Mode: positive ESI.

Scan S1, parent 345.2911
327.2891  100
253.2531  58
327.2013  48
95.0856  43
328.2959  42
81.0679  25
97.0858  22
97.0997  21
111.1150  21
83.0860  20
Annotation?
Low-mass fragments fit 97.0997 C7H13+, 83.0860 C6H11+. RT = 439 s

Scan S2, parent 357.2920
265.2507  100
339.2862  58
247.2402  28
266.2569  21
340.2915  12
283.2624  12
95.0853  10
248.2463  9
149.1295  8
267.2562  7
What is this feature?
Not annotated. RT = 441 s

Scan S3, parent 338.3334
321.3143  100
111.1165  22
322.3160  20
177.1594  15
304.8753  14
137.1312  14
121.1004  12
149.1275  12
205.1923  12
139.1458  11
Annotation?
Low-mass fragments fit 111.1165 C8H15+. RT = 502 s

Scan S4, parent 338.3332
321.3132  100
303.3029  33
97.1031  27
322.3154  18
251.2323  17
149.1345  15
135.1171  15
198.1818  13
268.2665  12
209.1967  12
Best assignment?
Low-mass fragments fit 97.1031 C7H13+. RT = 504 s

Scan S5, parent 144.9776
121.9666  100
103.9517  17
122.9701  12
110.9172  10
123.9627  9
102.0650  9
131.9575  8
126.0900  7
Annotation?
Likely inorganic or metal-containing ion. A better scan would help confirm this. (p = 0.69). RT = 545 s

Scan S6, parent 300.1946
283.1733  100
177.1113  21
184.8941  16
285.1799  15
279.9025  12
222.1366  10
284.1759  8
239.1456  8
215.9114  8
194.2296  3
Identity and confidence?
Best ion formula, uncertain: C19H26NO2+. A better scan would help confirm this. Much of the strong signal is not assigned to this ion. RT = 545 s

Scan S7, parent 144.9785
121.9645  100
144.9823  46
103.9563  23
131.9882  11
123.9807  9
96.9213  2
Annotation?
Likely inorganic or metal-containing ion. A better scan would help confirm this. (p = 0.74). RT = 546 s

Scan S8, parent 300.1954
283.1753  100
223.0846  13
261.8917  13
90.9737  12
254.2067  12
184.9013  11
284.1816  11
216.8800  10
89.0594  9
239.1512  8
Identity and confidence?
Best ion formula, uncertain: C19H26NO2+. A better scan would help confirm this. Much of the strong signal is not assigned to this ion. RT = 547 s

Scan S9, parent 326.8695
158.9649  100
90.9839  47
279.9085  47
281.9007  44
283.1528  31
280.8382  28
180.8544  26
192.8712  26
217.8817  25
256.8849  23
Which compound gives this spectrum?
Likely inorganic or metal-containing ion. A better scan would help confirm this. (p = 0.69). RT = 552 s

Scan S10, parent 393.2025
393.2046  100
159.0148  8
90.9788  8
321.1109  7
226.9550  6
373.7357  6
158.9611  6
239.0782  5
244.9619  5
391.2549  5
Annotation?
No annotation. RT = 556 s

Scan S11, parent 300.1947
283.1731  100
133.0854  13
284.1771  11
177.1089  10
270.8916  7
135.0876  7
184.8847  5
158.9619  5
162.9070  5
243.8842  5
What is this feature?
Best ion formula, uncertain: C19H26NO2+. Much of the strong signal is not assigned to this ion. RT = 581 s

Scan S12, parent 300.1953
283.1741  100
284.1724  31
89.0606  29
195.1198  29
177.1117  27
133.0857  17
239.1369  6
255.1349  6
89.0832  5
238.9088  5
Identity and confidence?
Best ion formula, uncertain: C19H26NO2+. A better scan would help confirm this. Much of the strong signal is not assigned to this ion. RT = 582 s

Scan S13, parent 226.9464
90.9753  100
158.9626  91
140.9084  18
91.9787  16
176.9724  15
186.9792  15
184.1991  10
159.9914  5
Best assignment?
Likely inorganic or metal-containing ion. A better scan would help confirm this. (p = 0.78). RT = 584 s

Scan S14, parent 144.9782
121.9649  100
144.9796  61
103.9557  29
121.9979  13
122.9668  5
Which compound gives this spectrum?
Likely inorganic or metal-containing ion. (p = 0.80). RT = 584 s

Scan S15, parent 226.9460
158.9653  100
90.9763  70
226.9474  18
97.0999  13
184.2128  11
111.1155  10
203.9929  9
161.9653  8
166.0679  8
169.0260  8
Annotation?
Likely inorganic or metal-containing ion. A better scan would help confirm this. (p = 0.77). RT = 585 s

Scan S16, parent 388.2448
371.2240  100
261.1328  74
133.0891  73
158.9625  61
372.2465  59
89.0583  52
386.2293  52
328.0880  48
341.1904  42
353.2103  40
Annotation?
Losses from the precursor: H2O + NH3 to 353.2103. Low-mass fragments fit 89.0583 C4H9O2+. RT = 587 s

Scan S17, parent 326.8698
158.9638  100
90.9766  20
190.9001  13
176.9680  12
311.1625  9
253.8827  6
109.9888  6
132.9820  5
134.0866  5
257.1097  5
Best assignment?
Likely inorganic or metal-containing ion. (p = 0.80). RT = 590 s

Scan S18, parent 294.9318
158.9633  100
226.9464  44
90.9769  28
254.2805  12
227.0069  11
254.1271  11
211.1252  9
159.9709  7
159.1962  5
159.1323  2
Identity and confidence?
Likely inorganic or metal-containing ion. (p = 0.80). RT = 591 s

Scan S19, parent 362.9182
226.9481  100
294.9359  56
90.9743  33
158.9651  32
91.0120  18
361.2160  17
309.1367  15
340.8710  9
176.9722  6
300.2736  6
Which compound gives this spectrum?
Likely inorganic or metal-containing ion. A better scan would help confirm this. (p = 0.78). RT = 591 s

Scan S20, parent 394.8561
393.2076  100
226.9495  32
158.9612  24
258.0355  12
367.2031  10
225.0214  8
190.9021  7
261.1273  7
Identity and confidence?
Likely inorganic or metal-containing ion. A better scan would help confirm this. (p = 0.78). RT = 593 s

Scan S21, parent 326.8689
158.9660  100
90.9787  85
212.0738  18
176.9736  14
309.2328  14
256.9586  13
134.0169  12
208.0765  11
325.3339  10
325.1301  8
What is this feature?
Likely inorganic or metal-containing ion. A better scan would help confirm this. (p = 0.76). RT = 593 s

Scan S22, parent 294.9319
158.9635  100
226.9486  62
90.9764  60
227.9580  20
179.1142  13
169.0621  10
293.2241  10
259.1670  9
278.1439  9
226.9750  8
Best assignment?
Likely inorganic or metal-containing ion. (p = 0.80). RT = 593 s

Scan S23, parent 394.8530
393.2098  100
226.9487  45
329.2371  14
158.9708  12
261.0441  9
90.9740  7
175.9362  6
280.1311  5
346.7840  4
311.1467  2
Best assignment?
Likely inorganic or metal-containing ion. (p = 0.80). RT = 594 s

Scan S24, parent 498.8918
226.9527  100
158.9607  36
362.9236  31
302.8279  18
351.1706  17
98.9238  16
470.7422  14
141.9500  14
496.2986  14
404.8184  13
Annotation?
Likely inorganic or metal-containing ion. A better scan would help confirm this. (p = 0.77). RT = 594 s

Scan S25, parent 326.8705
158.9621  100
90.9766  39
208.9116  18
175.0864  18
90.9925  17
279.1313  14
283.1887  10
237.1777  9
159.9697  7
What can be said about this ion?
Likely inorganic or metal-containing ion. A better scan would help confirm this. (p = 0.72). RT = 595 s

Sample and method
Sample origin: Homo sapiens
Instrument: maXis
Preparation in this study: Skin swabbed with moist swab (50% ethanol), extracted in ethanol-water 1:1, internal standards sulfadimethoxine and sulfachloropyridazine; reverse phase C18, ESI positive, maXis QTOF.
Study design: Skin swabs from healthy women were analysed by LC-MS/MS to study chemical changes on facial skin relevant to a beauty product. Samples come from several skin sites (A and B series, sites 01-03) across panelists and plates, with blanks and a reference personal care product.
Material: facial skin swab
Extract: ethanol-water 1:1
Clinical group: healthy
Method: C18 reverse phase, ESI positive, maXis
Title: Shiseido skin samples
Accession: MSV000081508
